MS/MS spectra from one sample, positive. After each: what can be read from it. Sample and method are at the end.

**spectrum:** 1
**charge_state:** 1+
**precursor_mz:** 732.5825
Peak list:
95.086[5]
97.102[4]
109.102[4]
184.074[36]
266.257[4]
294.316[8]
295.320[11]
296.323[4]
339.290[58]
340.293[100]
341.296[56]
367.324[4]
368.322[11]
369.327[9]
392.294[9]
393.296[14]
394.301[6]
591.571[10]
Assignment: Best ion formula, uncertain: C41H81NO7P+. What was isolated is the M+2 isotope of that ion. RT = 1392 s

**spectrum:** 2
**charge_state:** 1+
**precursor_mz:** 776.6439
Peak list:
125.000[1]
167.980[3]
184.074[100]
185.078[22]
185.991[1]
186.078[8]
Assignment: Likely the lipid PC O-36:1 (C44H88NO7P, [M+H]+). What was isolated is the M+2 isotope of that ion. RT = 1394 s

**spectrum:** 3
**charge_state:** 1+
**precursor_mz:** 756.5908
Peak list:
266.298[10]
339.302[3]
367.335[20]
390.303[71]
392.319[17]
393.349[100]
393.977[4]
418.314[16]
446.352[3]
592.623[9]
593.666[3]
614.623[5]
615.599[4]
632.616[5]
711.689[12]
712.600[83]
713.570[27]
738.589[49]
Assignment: Ion formula C43H83NO7P+; adduct and structure open. Class: Glycerophospholipids. A better scan would help confirm this. RT = 1396 s.
Annotated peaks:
712.600 C42H83NO5P+ (CO2 lost)
614.623 C42H80NO+
393.349 C22H50O3P+
390.303 C24H40NO3+

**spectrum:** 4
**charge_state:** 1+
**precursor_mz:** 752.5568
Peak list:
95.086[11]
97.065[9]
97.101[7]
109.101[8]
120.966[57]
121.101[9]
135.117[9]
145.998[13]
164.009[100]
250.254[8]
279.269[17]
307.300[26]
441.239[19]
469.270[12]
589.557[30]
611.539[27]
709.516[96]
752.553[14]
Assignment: Ion C41H80NNaO7P+, likely [M+Na]+ of C41H80NO7P; structure open. A better scan would help confirm this. RT = 1396 s.
Annotated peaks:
752.553 C41H80NNaO7P+ (precursor)
709.516 C39H75NaO7P+ (C2H5N lost)
611.539 C39H72NaO3+
589.557 C39H73O3+
469.270 C23H43NaO6P+
441.239 C21H39NaO6P+
307.300 C21H39O+
279.269 C19H35O+
250.254 C17H32N+
164.009 C2H8NNaO4P+
145.998 C2H6NNaO3P+
135.117 C10H15+
121.101 C9H13+
109.101 C8H13+
97.101 C7H13+
97.065 C6H9O+
95.086 C7H11+

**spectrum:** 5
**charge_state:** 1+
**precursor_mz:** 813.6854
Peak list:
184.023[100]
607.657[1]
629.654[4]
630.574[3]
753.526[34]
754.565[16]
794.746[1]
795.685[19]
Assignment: Best ion formula, uncertain: C47H94N2O6P+. A better scan would help confirm this. RT = 1400 s

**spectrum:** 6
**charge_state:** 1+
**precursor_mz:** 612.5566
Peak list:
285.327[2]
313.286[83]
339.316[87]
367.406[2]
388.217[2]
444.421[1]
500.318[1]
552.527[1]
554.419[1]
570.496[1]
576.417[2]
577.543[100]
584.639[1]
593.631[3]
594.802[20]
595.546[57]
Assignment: A weak lead: Cer 37:1;O4, C37H73NO5, [M+H]+. RT = 1403 s

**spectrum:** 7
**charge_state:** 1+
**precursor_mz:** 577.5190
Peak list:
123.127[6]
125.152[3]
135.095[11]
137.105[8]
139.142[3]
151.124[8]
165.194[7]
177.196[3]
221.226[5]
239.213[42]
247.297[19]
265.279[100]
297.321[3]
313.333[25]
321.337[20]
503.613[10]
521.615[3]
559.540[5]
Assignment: Ion formula C37H69O4+; adduct and structure open. A better scan would help confirm this. Much of the strong signal is not assigned to this ion. RT = 1404 s

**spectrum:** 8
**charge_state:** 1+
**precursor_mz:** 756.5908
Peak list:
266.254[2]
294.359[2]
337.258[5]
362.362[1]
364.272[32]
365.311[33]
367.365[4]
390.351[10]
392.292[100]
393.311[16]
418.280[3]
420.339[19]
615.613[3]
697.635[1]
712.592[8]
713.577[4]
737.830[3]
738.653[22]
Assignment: Best ion formula, uncertain: C43H83NO7P+. Class: Glycerophospholipids. RT = 1407 s.
Annotated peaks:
392.292 C20H43NO4P+

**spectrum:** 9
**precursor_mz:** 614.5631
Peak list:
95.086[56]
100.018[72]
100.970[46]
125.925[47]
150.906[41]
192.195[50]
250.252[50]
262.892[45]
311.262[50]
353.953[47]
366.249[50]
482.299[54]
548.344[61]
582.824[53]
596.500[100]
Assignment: Best ion formula, uncertain: C37H74NO5+. What was isolated is the M+2 isotope of that ion. RT = 1408 s

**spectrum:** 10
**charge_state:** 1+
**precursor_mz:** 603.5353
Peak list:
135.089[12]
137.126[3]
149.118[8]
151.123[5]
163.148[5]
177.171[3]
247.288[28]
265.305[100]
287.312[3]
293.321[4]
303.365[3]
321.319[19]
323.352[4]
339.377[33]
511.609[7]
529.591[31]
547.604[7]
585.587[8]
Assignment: Best ion formula, uncertain: C39H71O4+. A better scan would help confirm this. Much of the strong signal is not assigned to this ion. RT = 1410 s

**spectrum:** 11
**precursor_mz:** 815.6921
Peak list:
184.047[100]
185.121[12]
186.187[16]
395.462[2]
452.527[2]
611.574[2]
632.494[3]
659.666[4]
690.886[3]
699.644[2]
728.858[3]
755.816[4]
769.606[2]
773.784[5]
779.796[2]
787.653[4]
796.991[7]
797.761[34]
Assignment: Best ion formula, uncertain: C47H94N2O6P+. What was isolated is the M+2 isotope of that ion. RT = 1410 s

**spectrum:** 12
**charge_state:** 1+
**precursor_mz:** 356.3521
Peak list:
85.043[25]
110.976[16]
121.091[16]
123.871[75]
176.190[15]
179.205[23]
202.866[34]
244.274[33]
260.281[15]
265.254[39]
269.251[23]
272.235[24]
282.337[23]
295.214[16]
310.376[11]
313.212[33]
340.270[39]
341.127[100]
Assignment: Best ion formula, uncertain: C22H46NO2+. Much of the strong signal is not assigned to this ion. RT = 1411 s

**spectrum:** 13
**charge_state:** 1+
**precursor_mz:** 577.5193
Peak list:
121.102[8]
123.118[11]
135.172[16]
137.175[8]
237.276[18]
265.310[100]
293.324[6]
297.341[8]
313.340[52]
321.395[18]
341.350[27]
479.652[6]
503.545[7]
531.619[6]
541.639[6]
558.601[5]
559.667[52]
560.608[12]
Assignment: Ion formula C37H69O4+; adduct and structure open. A better scan would help confirm this. Much of the strong signal is not assigned to this ion. RT = 1414 s

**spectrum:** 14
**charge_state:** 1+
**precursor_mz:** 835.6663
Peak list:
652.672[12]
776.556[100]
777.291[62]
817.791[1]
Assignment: Ion formula C47H93N2NaO6P+; adduct and structure open. A better scan would help confirm this. Much of the strong signal is not assigned to this ion. RT = 1415 s

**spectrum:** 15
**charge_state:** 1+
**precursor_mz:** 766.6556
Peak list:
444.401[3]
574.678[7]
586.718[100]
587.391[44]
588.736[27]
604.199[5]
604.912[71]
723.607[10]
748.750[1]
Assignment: Ion formula C46H88NO7+; adduct and structure open. A better scan would help confirm this. Much of the strong signal is not assigned to this ion. RT = 1421 s

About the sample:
Organism or sample type: Homo sapiens
Mass spectrometer: LTQ Orbitrap Velos
Time: 48 h
Treatment: viral protein NSP5 C145A mutant plasmid
Material: cells
Strain: HEK293T
Title: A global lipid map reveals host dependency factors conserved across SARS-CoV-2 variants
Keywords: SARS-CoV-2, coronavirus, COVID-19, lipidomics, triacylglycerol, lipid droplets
